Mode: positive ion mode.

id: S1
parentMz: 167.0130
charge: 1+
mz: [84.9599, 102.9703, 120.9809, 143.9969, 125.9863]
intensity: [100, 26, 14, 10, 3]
Likely inorganic or metal-containing ion. Confidence 0.80. tR 228 s.

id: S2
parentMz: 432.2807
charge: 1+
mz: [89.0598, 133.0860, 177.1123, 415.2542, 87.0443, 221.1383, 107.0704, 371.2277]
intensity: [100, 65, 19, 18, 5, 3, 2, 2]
ion: ["C4H9O2+ (*CCOCCO)", "C6H13O3+ (*CCOCCOCCO)", "C8H17O4+ (*CCOCCOCCOCCO)", "C18H39O10+ (NH3 lost)", "C4H7O2+", null, null, null]
[M+NH4]+ of C18H38O10, probably Nonaethylene glycol, OCCOCCOCCOCCOCCOCCOCCOCCOCCO. Likely class: Organooxygen compounds. Confidence 0.72. tR 230 s.
Candidates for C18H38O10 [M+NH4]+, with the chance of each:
  72% Nonaethylene glycol, OCCOCCOCCOCCOCCOCCOCCOCCOCCO
  28% something else

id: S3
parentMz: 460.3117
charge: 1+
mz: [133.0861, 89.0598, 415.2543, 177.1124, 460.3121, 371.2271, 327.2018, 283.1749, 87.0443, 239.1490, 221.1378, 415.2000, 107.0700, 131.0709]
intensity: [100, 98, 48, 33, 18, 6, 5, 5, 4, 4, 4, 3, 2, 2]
ion: ["C6H13O3+", "C4H9O2+", "C18H39O10+ (C2H7N lost)", "C8H17O4+", "C20H46NO10+ (precursor)", "C16H35O9+ (C4H11NO lost)", "C14H31O8+ (C6H15NO2 lost)", "C12H27O7+ (C8H19NO3 lost)", "C4H7O2+", null, null, null, null, null]
[M+NH4]+ of C20H42O10; best candidate, uncertain: PEG-10EO, CCOCCOCCOCCOCCOCCOCCOCCOCCOCCO. Likely class: Organooxygen compounds. Confidence 0.55. tR 231 s.
Candidates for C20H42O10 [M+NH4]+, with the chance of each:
  55% PEG-10EO, CCOCCOCCOCCOCCOCCOCCOCCOCCOCCO
  45% something else

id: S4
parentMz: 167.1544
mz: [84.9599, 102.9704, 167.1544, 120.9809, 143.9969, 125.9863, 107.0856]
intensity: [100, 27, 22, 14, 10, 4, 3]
Best ion formula, uncertain: C10H19N2+. Another ion of the same compound would help confirm this. Some main peaks are unassigned, so the spectrum may be mixed. tR 232 s.

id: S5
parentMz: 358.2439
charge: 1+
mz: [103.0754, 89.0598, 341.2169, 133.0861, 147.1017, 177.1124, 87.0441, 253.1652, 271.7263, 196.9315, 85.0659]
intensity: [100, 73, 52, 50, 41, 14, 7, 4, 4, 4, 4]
ion: ["C5H11O2+ (*CCOCCOC)", "C4H9O2+", "C15H33O8+ (NH3 lost)", "C6H13O3+", "C7H15O3+ (*CCOCCOCCOC)", "C8H17O4+ (C7H19NO4 lost)", "C4H7O2+", "C11H25O6+ (C4H11NO2 lost)", null, null, null]
[M+NH4]+ of C15H32O8, probably COCCOCCOCCOCCOCCOCCOCCO. Likely class: Organooxygen compounds. Confidence 0.76. tR 239 s.
Candidates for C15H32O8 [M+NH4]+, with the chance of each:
  76% COCCOCCOCCOCCOCCOCCOCCO
  24% something else

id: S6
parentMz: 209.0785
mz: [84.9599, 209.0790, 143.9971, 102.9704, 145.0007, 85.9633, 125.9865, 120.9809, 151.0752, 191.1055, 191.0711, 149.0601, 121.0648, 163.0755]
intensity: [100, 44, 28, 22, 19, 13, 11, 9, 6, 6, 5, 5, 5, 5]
The ion is C9H14NaO4+. Another ion of the same compound would help confirm this. Some main peaks are unassigned, so the spectrum may be mixed. tR 241 s.

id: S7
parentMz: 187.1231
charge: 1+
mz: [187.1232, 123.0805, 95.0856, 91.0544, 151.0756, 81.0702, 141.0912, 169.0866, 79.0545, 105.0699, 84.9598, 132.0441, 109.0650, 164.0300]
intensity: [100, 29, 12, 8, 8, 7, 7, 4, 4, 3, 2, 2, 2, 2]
Best ion formula, uncertain: C12H15N2+. The call may need more than this one scan. tR 242 s.

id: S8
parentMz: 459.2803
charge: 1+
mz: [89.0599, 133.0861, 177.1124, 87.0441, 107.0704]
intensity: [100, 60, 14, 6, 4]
ion: ["C4H9O2+ (*CCOCCO)", "C6H13O3+ (*CCOCCOCCO)", "C8H17O4+ (*CCOCCOCCOCCO)", "C4H7O2+", "C4H11O3+ (*OCCOCCO)"]
[M+H]+ of C20H42O11, probably decaethylene glycol, OCCOCCOCCOCCOCCOCCOCCOCCOCCOCCO. Likely class: Organooxygen compounds. Confidence 0.80. tR 245 s.
Candidates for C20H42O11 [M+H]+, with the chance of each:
  80% decaethylene glycol, OCCOCCOCCOCCOCCOCCOCCOCCOCCOCCO
  20% something else

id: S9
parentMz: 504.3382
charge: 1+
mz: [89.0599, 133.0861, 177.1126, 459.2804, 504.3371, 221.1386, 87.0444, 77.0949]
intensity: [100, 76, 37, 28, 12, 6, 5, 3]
ion: ["C4H9O2+", "C6H13O3+", "C8H17O4+", "C20H43O11+ (C2H7N lost)", "C22H50NO11+ (precursor)", "C10H21O5+", "C4H7O2+", null]
[M+NH4]+ of C22H46O11; best candidate, uncertain: CCOCCOCCOCCOCCOCCOCCOCCOCCOCCOCCO. Likely class: Organooxygen compounds. Confidence 0.64. tR 245 s.
Candidates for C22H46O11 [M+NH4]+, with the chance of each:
  64% CCOCCOCCOCCOCCOCCOCCOCCOCCOCCOCCO
  3% OCCOCCOCCOCCOCCCCOCCOCCOCCOCCOCCO
  33% something else

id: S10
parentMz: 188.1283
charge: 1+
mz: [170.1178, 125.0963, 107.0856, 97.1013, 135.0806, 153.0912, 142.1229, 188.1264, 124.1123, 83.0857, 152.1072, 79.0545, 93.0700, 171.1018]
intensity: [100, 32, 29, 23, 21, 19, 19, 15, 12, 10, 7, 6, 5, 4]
ion: ["C9H16NO2+ (H2O lost)", "C8H13O+ (CH5NO2 lost)", "C8H11+ (CH7NO3 lost)", "C7H13+ (C2H5NO3 lost)", "C9H11O+ (2 H2O + NH3 lost)", "C9H13O2+ (H2O + NH3 lost)", "C8H16NO+ (CH2O2 lost)", "C9H18NO3+ (precursor)", "C8H14N+ (CH2O2 + H2O lost)", "C6H11+ (C3H7NO3 lost)", "C9H14NO+ (2 H2O lost)", "C6H7+ (C3H11NO3 lost)", "C7H9+ (C2H9NO3 lost)", null]
[M+H]+ of C9H17NO3; best candidate, uncertain: 9-amino-9-oxononanoic acid, NC(=O)CCCCCCCC(=O)O. Likely class: Fatty Acyls. Confidence 0.53. tR 246 s.
Candidates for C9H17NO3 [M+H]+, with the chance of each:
  53% 9-amino-9-oxononanoic acid, NC(=O)CCCCCCCC(=O)O
  7% 8-amino-7-oxononanoic acid, CC(N)C(=O)CCCCCC(=O)O
  5% 8-amino-2-methyl-8-oxooctanoic acid, CC(CCCCCC(N)=O)C(=O)O
  35% something else

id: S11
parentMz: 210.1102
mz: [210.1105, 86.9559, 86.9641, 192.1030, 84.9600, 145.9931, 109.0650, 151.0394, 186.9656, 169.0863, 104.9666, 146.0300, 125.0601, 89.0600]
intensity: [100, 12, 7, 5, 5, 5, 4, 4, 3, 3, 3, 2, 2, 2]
The ion is C9H17NNaO3+. Another ion of the same compound would help confirm this. tR 246 s.

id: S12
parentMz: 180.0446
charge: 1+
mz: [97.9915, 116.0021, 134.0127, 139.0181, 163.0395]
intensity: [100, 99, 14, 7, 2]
Reads as calcium adduct ion (CaC6H10N3O+). Confidence 0.90. tR 253 s.

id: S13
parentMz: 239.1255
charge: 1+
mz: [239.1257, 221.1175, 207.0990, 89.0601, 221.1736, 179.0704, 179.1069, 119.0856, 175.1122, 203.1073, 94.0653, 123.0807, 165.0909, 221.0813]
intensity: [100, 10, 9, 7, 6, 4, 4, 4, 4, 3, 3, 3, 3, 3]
ion: ["C11H20NaO4+ (precursor)", null, "C10H16NaO3+ (CH4O lost)", "C4H9O2+ (C7H11NaO2 lost)", null, null, "C11H15O2+ (H5NaO2 lost)", "C9H11+ (C2H9NaO4 lost)", null, null, null, "C8H11O+ (C3H9NaO3 lost)", "C10H13O2+ (CH7NaO2 lost)", null]
Ion C11H20NaO4+, likely [M+Na]+ of C11H20O4; structure open. This scan alone may not settle the call. Confidence 0.81. tR 253 s.

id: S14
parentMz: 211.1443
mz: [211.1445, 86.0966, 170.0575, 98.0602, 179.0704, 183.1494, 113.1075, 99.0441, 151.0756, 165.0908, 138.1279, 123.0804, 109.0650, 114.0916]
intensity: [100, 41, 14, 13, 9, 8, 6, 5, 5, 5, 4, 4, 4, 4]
ion: ["C11H19N2O2+ (precursor)", "C5H12N+ (C6H7NO2 lost)", null, "C5H8NO+ (C6H11NO lost)", null, "C10H19N2O+ (CO lost)", "C6H13N2+ (C5H6O2 lost)", "C5H7O2+ (C6H12N2 lost)", "C9H11O2+ (C2H8N2 lost)", "C10H13O2+ (CH6N2 lost)", "C9H16N+ (C2H3NO2 lost)", "C8H11O+ (C3H8N2O lost)", "C7H9O+ (C4H10N2O lost)", "C6H12NO+ (C5H7NO lost)"]
Best ion formula, uncertain: C11H19N2O2+. Likely class: Carboxylic acids and derivatives. Confidence 0.89. tR 255 s.

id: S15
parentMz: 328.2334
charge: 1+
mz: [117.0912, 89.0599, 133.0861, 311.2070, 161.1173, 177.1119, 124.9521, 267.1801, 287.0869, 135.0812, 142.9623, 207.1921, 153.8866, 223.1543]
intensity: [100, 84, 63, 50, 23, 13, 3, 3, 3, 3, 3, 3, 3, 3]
ion: ["C6H13O2+ (*CCOCCOCC)", "C4H9O2+", "C6H13O3+ (C8H21NO4 lost)", "C14H31O7+ (NH3 lost)", "C8H17O3+ (*CCOCCOCCOCC)", "C8H17O4+ (C6H17NO3 lost)", null, null, null, null, null, null, null, null]
[M+NH4]+ of C14H30O7, probably CCOCCOCCOCCOCCOCCOCCO. Likely class: Organooxygen compounds. Confidence 0.73. tR 255 s.
Candidates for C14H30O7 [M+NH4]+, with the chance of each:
  73% CCOCCOCCOCCOCCOCCOCCO
  27% something else

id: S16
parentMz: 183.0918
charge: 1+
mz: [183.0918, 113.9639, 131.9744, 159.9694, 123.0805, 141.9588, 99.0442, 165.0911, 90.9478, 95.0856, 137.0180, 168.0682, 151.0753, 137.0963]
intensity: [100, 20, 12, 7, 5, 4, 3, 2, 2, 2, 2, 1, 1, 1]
By mass alone: 95.0856 C7H11+. tR 256 s.

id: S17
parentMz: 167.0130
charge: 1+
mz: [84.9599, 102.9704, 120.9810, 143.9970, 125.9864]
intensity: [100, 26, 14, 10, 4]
Likely inorganic or metal-containing ion. Confidence 0.80. tR 260 s.

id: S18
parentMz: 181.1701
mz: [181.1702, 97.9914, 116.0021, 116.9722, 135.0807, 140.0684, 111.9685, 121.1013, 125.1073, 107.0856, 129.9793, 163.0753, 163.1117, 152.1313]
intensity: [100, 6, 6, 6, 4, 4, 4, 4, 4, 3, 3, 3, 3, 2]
Best ion formula, uncertain: C11H21N2+. This scan alone may not settle the call. tR 269 s.

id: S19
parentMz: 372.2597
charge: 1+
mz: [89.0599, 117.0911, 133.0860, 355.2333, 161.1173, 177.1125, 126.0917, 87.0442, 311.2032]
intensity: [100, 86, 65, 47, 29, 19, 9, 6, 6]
ion: ["C4H9O2+", "C6H13O2+ (*CCOCCOCC)", "C6H13O3+", "C16H35O8+ (NH3 lost)", "C8H17O3+ (*CCOCCOCCOCC)", "C8H17O4+ (C8H21NO4 lost)", null, "C4H7O2+", null]
[M+NH4]+ of C16H34O8, probably CCOCCOCCOCCOCCOCCOCCOCCO. Likely class: Organooxygen compounds. Confidence 0.71. tR 271 s.
Candidates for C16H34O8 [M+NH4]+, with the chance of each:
  71% CCOCCOCCOCCOCCOCCOCCOCCO
  29% something else

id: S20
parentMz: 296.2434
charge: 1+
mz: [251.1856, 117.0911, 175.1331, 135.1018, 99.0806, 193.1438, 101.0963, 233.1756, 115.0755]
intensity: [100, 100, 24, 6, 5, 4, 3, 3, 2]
ion: ["C12H27O5+ (C2H7N lost)", "C6H13O2+ (C8H21NO3 lost)", null, "C6H15O3+ (C8H19NO2 lost)", "C6H11O+ (C8H23NO4 lost)", null, null, null, null]
[M+NH4]+ of C14H30O5; best candidate, uncertain: CCOCC(C)OCC(C)OCC(C)OCC(C)O. Likely class: Organooxygen compounds. Confidence 0.62. tR 273 s.
Candidates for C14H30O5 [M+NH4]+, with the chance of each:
  62% CCOCC(C)OCC(C)OCC(C)OCC(C)O
  6% 2-[2-[2-(2-ethoxypropoxy)propoxy]propoxy]propan-1-ol, CCOC(C)COC(C)COC(C)COC(C)CO
  32% something else

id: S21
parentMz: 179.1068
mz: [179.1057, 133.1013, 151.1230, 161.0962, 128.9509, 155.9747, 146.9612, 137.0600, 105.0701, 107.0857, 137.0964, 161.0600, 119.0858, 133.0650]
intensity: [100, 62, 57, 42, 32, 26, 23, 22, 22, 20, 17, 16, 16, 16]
ion: ["C11H15O2+ (precursor)", "C10H13+ (CH2O2 lost)", null, "C11H13O+ (H2O lost)", null, null, null, "C8H9O2+ (C3H6 lost)", "C8H9+ (C3H6O2 lost)", "C8H11+ (C3H4O2 lost)", "C9H13O+ (C2H2O lost)", null, "C9H11+ (C2H4O2 lost)", "C9H9O+ (C2H6O lost)"]
Ion C11H15O2+, likely [M+H]+ of C11H14O2; structure open. Confidence 0.71. tR 274 s.
Candidates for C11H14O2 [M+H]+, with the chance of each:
  10% 5-phenylvaleric acid, O=C(O)CCCCc1ccccc1
  7% CC12CCC(=O)C=C1CCCC2=O
  83% something else

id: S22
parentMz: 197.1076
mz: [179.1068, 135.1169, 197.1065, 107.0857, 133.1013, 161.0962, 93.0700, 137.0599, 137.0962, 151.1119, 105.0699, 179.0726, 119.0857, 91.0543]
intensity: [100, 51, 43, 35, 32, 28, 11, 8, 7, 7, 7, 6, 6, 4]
By mass alone: 135.1169 C10H15+, 133.1013 C10H13+, 119.0857 C9H11+, 107.0857 C8H11+, 105.0699 C8H9+, 93.0700 C7H9+. tR 275 s.

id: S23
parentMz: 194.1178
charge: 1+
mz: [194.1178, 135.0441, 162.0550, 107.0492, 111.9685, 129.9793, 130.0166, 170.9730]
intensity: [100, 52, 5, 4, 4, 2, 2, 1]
ion: ["C11H16NO2+ (precursor)", "C8H7O2+ (C3H9N lost)", null, "C7H7O+ (C4H9NO lost)", null, null, null, null]
The ion is C11H16NO2+. This scan alone may not settle the call. Confidence 0.98. tR 280 s.

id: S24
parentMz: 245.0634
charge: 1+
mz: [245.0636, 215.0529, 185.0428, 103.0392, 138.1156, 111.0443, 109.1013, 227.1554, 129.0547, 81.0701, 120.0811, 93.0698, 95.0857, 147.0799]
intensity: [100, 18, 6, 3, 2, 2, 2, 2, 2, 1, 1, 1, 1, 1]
ion: ["C8H14NaO7+ (precursor)", "C7H12NaO6+ (CH2O lost)", "C6H10NaO5+ (C2H4O2 lost)", "C4H7O3+ (C4H7NaO4 lost)", null, "C6H7O2+ (C2H7NaO5 lost)", null, null, "C6H9O3+ (C2H5NaO4 lost)", "C6H9+ (C2H5NaO7 lost)", null, "C7H9+ (CH5NaO7 lost)", null, null]
Best ion formula, uncertain: C8H14NaO7+. Confidence 0.74. tR 281 s.

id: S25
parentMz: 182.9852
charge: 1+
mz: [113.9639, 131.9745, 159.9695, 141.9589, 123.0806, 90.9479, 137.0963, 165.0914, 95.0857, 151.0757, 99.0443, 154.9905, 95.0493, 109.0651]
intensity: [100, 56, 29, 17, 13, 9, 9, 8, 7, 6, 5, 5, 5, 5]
Likely inorganic or metal-containing ion. This scan alone may not settle the call. Confidence 0.78. tR 281 s.

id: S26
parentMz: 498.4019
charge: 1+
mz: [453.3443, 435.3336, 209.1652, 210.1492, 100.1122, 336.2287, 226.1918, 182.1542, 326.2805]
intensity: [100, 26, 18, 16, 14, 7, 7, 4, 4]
Best ion formula, uncertain: C25H56NO8+. The call may need more than this one scan. tR 283 s.

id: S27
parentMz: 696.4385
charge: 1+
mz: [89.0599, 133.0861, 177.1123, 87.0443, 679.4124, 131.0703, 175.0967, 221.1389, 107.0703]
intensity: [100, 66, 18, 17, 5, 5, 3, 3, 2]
ion: ["C4H9O2+ (*CCOCCO)", "C6H13O3+ (*CCOCCOCCO)", "C8H17O4+ (*CCOCCOCCOCCO)", "C4H7O2+", "C30H63O16+ (NH3 lost)", "C6H11O3+", null, null, null]
[M+NH4]+ of C30H62O16, probably HO-PEG15-OH, OCCOCCOCCOCCOCCOCCOCCOCCOCCOCCOCCOCCOCCOCCOCCO. Likely class: Organooxygen compounds. Confidence 0.89. tR 292 s.
Candidates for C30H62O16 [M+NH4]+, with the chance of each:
  89% HO-PEG15-OH, OCCOCCOCCOCCOCCOCCOCCOCCOCCOCCOCCOCCOCCOCCOCCO
  11% something else

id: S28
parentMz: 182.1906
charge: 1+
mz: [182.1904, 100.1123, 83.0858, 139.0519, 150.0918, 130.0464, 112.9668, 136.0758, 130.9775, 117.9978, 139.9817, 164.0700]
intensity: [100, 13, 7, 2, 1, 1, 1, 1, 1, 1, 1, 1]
ion: ["C12H24N+ (precursor)", "C6H14N+ (C6H10 lost)", "C6H11+ (C6H13N lost)", null, null, null, null, null, null, null, null, null]
The ion is C12H24N+. This scan alone may not settle the call. Confidence 0.98. tR 295 s.

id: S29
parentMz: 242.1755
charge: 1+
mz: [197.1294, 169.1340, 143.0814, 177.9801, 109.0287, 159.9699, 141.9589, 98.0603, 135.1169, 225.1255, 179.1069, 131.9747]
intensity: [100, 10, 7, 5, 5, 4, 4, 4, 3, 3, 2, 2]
The ion is C13H24NO3+. This scan alone may not settle the call. Some main peaks are unassigned, so the spectrum may be mixed. tR 297 s.

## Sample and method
Source given for the study: environmental samples
Acquired on: Q Exactive
This injection: material: aerosol filter extract
Dataset: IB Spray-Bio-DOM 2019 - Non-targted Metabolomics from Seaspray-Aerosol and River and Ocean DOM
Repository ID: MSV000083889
